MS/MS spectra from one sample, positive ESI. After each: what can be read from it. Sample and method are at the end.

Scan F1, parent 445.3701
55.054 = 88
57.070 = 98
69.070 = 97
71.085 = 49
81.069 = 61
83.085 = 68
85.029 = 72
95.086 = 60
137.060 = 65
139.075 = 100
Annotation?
By mass alone: 95.086 C7H11+, 81.069 C6H9+, 71.085 C5H11+, 69.070 C5H9+, 57.070 C4H9+, 55.054 C4H7+. No formula scored well. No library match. Observed at 4.1 min.

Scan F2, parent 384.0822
60.081 = 32 (C3H10N+)
85.010 = 39 (C4H5S+)
85.028 = 100 (C4H5O2+)
113.030 = 18
157.049 = 23 (C7H9O4+)
163.148 = 31
184.043 = 20 (C8H10NO2S+)
199.054 = 19 (C8H11N2O2S+)
205.158 = 22
227.049 = 30
Best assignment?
Likely formula C14H17N5O4S2 ([M+H]+, ion C14H18N5O4S2+). Observed at 7.3 min.
Structure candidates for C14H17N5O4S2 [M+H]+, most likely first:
  COCC1=CSC2C(NC(=O)C(=NOC)c3csc(N)n3)C(=O)N2C1 (in silico) (15%)
  something else (85%)

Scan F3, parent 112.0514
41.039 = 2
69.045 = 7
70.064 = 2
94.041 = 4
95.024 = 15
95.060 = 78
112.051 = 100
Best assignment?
The ion is C4H6N3O+. Observed at 9.6 min.

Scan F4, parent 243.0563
44.979 = 69 (CHS+)
55.029 = 63 (C2H3N2+)
71.990 = 54 (C2H2NS+)
83.990 = 23 (C3H2NS+)
99.001 = 52 (C3H3N2S+)
109.040 = 18 (C5H5N2O+)
125.004 = 100 (C4H3N3S+•)
126.012 = 83 (C4H4N3S+)
126.066 = 26 (C5H8N3O+)
127.068 = 39
Which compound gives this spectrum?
[M+H]+ of C8H10N4O3S; best candidate, uncertain: CON=C(C(=O)NCC=O)c1csc(N)n1. Likely class: Azoles. Observed at 9.8 min.
Structure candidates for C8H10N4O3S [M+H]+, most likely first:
  CON=C(C(=O)NCC=O)c1csc(N)n1 (65%)
  something else (35%)

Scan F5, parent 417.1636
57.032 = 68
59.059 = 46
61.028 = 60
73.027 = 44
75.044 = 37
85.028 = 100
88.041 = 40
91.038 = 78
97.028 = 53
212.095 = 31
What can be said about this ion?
By mass alone: 97.028 C5H5O2+, 61.028 C2H5O2+. No formula scored well. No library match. Observed at 18.3 min.

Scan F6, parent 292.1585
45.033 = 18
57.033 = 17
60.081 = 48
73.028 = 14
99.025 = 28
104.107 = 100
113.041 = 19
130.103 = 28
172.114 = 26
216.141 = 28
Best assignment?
Mass differences fit C6H10O5 to 130.103. By mass alone: 104.107 C5H14NO+, 73.028 C3H5O2+, 60.081 C3H10N+, 57.033 C3H5O+, 45.033 C2H5O+. No formula scored well. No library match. Observed at 23.3 min.

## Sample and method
Species: Mus musculus
Instrument: Agilent 6545 series quadrupole
Strain: C57BL/6
Time: day 7
Mouse group: C
Material: feces
Title: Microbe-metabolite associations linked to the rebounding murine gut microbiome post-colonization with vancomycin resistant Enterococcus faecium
